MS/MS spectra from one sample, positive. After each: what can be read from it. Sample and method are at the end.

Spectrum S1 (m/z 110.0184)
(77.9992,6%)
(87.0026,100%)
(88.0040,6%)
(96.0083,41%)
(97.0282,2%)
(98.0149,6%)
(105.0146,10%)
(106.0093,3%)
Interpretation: Reads as magnesium adduct ion (MgC2H7O2Na+). Retention time: 12.5 min.

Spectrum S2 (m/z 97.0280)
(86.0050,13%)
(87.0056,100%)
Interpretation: Tentative composition C5H5O2+. This scan alone may not settle the call. Some main peaks are unassigned, so the spectrum may be mixed. Retention time: 12.3 min.

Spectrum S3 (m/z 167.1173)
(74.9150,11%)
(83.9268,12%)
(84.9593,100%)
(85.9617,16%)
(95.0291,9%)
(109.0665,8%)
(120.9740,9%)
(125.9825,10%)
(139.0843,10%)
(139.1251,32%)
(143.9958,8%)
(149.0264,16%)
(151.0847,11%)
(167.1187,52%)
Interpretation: Tentative composition C9H15N2O+. This scan alone may not settle the call. Some main peaks are unassigned, so the spectrum may be mixed. Retention time: 11.1 min.

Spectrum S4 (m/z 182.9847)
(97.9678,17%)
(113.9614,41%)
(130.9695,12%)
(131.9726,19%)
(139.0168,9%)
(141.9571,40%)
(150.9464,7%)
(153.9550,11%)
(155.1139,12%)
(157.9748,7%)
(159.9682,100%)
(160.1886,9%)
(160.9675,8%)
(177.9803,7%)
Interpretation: Reads as inorganic or metal-containing ion. This scan alone may not settle the call. Retention time: 11.0 min.

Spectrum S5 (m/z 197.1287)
(80.9547,5%)
(100.0763,10%) = C5H10NO+ (C5H7NO lost)
(122.1050,8%)
(141.1385,4%) = C8H17N2+ (C2O2 lost)
(153.9838,10%)
(154.0721,12%) = C7H10N2O2+•
(169.1334,14%) = C9H17N2O+ (CO lost)
(197.1286,100%) = C10H17N2O2+ precursor
Interpretation: Likely formula C10H16N2O2 ([M+H]+, ion C10H17N2O2+). Retention time: 11.9 min.
Chance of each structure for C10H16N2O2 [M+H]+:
2-(oxolan-3-yl)-4-propyl-1,4-dihydroimidazol-5-one, CCCC1N=C(C2CCOC2)NC1=O (0.11)
CCCC1NC(=O)C2CCCN2C1=O (0.04)
2-(oxolan-2-yl)-4-propan-2-yl-1,4-dihydroimidazol-5-one, CC(C)C1N=C(C2CCCO2)NC1=O (0.03)
something else (0.82)

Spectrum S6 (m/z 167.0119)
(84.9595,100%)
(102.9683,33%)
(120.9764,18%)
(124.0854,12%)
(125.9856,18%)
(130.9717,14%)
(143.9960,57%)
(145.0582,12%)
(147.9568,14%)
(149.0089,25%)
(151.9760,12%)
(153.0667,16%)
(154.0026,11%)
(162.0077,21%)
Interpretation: Reads as inorganic or metal-containing ion. Retention time: 12.4 min.

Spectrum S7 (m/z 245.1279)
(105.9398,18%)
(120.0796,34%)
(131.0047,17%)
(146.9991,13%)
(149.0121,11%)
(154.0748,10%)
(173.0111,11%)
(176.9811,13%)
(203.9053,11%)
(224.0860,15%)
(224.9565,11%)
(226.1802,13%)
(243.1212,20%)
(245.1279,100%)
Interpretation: Likely formula C14H16N2O2 ([M+H]+, ion C14H17N2O2+). Some main peaks are unassigned, so the spectrum may be mixed. Retention time: 12.7 min.

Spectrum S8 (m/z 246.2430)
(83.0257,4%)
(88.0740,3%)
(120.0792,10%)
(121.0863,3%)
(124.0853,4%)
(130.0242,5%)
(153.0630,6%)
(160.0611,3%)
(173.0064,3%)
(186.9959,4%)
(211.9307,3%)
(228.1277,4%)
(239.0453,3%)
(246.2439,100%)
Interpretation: Ion formula C14H32NO2+; adduct and structure open. This scan alone may not settle the call. Retention time: 11.4 min.

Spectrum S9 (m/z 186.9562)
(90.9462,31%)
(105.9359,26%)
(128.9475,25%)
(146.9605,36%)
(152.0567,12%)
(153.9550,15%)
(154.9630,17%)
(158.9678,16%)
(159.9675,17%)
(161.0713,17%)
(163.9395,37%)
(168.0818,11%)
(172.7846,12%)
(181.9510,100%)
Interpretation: Reads as inorganic or metal-containing ion. This scan alone may not settle the call. Retention time: 10.9 min.

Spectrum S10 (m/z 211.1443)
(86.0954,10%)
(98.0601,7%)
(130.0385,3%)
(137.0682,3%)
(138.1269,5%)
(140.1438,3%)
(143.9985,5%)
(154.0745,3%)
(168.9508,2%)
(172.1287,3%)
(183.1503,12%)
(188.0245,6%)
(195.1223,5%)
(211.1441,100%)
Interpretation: Ion formula C11H19N2O2+; adduct and structure open. Retention time: 10.8 min.

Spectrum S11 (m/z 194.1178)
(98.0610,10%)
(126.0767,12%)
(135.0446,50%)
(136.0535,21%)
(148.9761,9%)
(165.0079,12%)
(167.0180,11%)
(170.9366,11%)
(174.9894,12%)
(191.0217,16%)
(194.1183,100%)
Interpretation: Likely formula C11H15NO2 ([M+H]+, ion C11H16NO2+). Retention time: 11.0 min.

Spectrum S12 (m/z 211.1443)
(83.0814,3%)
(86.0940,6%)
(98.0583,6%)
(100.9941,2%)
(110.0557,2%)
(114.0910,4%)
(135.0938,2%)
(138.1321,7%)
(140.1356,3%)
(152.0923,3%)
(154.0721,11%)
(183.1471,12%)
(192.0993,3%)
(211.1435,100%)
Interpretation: Tentative composition C11H19N2O2+. Retention time: 12.8 min.

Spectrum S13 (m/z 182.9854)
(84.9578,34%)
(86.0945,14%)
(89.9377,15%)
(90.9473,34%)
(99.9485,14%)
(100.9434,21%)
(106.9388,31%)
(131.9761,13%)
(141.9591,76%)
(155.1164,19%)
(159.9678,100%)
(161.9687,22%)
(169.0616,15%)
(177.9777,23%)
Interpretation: Reads as inorganic or metal-containing ion. This scan alone may not settle the call. Retention time: 12.3 min.

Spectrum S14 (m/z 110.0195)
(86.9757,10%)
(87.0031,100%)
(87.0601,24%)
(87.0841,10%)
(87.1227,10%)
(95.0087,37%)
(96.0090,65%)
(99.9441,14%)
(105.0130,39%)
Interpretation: Reads as magnesium adduct ion (MgC2H4N3O+). This scan alone may not settle the call. Retention time: 11.0 min.

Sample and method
Species named by the depositors: Homo sapiens
Mass spectrometer: maXis
Study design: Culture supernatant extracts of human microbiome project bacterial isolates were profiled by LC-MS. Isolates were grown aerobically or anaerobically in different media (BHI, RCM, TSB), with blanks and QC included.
Setting: anaerobic
Medium: reinforced clostridial medium
Material: culture supernatant
Method: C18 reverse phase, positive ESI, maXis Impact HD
Strain: Bacteroides sp. 2 1 16
Extract: SPE, 100% methanol elution
Data set: HMP cultures full set
